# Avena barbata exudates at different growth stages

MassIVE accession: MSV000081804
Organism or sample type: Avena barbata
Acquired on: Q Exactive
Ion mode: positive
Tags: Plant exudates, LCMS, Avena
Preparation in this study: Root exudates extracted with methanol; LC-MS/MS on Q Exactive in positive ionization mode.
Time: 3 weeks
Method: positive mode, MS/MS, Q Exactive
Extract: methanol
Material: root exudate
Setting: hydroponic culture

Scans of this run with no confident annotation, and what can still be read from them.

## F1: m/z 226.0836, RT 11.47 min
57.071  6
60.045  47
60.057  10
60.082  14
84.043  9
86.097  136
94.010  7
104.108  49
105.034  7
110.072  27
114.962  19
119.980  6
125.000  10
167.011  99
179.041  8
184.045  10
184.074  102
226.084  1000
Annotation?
By mass alone: 104.108 C5H14NO+, 86.097 C5H12N+, 60.082 C3H10N+, 60.045 C2H6NO+. Commonly read as 104.108 (choline), though other structures fit.

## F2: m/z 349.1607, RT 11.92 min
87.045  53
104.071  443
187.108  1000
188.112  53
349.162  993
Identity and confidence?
By mass alone: 104.071 C4H10NO2+, 87.045 C4H7O2+.

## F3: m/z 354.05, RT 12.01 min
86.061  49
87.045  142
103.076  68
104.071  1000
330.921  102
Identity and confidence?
By mass alone: 104.071 C4H10NO2+, 103.076 C5H11O2+, 87.045 C4H7O2+.

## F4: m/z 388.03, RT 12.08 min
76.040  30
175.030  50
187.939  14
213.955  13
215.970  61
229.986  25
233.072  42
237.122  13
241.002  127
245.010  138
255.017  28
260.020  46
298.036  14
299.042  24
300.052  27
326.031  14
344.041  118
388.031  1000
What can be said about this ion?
By mass alone: 76.040 C2H6NO2+.

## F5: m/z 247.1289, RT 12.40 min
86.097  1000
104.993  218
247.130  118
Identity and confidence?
By mass alone: 86.097 C5H12N+. Commonly read as 86.097 (leucine or isoleucine immonium), though other structures fit.

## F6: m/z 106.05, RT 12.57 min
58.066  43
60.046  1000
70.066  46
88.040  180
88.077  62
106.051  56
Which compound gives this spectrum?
By mass alone: 88.040 C3H6NO2+.

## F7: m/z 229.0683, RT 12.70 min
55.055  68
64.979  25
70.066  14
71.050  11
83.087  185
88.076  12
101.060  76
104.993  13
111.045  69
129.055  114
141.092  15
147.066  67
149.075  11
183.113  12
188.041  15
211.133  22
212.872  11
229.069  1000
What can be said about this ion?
By mass alone: 129.055 C6H9O3+, 101.060 C5H9O2+.

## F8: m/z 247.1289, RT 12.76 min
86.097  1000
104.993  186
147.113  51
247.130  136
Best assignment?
By mass alone: 147.113 C6H15N2O2+, 86.097 C5H12N+. Commonly read as 86.097 (leucine or isoleucine immonium), though other structures fit.

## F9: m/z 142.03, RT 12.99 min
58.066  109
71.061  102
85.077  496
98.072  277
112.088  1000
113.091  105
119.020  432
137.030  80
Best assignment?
Unassigned.

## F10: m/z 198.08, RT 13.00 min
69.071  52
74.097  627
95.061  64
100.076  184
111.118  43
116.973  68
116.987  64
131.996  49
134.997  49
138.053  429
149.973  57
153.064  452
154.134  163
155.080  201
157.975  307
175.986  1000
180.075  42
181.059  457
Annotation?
By mass alone: 95.061 C5H7N2+, 74.097 C4H12N+.

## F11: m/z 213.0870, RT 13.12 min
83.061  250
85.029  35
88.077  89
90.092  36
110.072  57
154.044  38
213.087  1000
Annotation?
By mass alone: 90.092 C4H12NO+, 88.077 C4H10NO+, 85.029 C4H5O2+, 83.061 C4H7N2+.

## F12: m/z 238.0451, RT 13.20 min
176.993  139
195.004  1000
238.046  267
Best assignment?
Unknown.

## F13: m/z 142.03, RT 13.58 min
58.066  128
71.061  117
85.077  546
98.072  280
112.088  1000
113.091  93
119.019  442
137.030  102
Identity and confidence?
No annotation.

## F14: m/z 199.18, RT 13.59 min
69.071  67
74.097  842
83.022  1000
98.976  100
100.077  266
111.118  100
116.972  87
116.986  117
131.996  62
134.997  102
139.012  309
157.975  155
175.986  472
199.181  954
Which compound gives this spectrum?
By mass alone: 111.118 C8H15+, 100.077 C5H10NO+, 74.097 C4H12N+, 69.071 C5H9+.

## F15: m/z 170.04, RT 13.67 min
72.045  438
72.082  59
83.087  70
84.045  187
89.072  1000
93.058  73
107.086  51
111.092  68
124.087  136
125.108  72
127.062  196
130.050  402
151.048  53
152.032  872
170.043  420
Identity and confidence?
By mass alone: 84.045 C4H6NO+. Commonly read as 84.045 (glutamate or glutamine fragment), though other structures fit.

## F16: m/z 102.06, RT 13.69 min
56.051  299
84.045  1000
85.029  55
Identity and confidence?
No confident match or formula.

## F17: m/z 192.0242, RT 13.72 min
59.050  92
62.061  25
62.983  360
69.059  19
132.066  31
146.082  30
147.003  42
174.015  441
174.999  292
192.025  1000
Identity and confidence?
Unknown.

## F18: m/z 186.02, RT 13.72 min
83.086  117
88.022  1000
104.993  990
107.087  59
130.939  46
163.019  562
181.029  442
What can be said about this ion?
Unknown.

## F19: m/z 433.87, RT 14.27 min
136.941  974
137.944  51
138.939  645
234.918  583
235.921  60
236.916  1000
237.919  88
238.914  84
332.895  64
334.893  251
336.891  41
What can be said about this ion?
Likely inorganic or metal-containing ion.

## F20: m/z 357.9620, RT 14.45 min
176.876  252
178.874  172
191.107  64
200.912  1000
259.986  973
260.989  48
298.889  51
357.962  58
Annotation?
Likely inorganic or metal-containing ion.

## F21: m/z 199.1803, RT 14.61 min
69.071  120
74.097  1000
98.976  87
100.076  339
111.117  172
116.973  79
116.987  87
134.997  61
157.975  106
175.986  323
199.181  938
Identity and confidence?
By mass alone: 111.117 C8H15+, 100.076 C5H10NO+, 74.097 C4H12N+, 69.071 C5H9+.

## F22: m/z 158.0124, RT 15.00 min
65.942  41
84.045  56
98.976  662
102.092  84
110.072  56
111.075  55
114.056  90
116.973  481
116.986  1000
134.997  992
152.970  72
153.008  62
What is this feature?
Likely inorganic or metal-containing ion.

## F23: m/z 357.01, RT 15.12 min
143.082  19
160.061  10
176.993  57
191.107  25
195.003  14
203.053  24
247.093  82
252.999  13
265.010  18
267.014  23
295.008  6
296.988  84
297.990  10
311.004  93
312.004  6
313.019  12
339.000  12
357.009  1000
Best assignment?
By mass alone: 143.082 C6H11N2O2+.

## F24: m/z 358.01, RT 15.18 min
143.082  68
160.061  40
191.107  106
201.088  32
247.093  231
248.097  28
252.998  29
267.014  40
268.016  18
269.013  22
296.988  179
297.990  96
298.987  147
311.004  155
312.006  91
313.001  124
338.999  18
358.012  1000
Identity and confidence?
By mass alone: 143.082 C6H11N2O2+.

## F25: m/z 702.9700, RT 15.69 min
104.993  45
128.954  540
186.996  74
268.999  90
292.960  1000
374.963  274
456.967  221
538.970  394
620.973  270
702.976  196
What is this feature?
Probably not a sample metabolite as such: salt cluster ion, C12H20N2O19Na9+.
